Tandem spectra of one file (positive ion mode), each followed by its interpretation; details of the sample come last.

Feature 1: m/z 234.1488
110.0604 3 C6H8NO+
111.0442 2 C6H7O2+
116.0708 2 C5H10NO2+
125.0597 2 C7H9O2+
127.0756 2 C7H11O2+
128.0708 2 C6H10NO2+
142.0866 3 C7H12NO2+ loss of C7H8
150.0775 10
159.1015 2
160.0971 5
161.0718 2
170.0812 2
174.1276 2 C12H16N+ loss of C2H4O2
202.1074 2
202.1236 2 C13H16NO+ loss of CH4O
216.1022 2
216.1398 2 C14H18NO+ loss of H2O
234.1491 100 C14H20NO2+ precursor
Interpretation: Ion formula probably C14H20NO2+. Confidence 0.89. RT 2.8 min.

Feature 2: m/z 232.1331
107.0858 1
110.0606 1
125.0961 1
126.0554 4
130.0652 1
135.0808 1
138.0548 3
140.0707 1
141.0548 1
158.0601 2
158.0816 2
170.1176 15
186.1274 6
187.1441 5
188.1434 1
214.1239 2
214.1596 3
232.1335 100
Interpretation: Composition C14H18NO2+; not identified further. RT 2.9 min.

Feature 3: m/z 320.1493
96.0813 4 C6H10N+
142.0862 3 C7H12NO2+
202.1229 8 C13H16NO+
202.1582 4
230.1540 64 C15H20NO+ loss of C2H2O4
240.1379 6
258.1490 23 C16H20NO2+ loss of CH2O3
275.1387 4
276.1591 9
302.1151 12 C17H18O5+•
302.1474 5
302.1764 3
303.1335 6
320.1507 100 C17H22NO5+ precursor
Interpretation: Ion C17H22NO5+, likely [M+H]+ of C17H21NO5; structure open. Confidence 0.85. RT 2.9 min.

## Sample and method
Source given for the study: environmental samples
MS platform: Q Exactive
Study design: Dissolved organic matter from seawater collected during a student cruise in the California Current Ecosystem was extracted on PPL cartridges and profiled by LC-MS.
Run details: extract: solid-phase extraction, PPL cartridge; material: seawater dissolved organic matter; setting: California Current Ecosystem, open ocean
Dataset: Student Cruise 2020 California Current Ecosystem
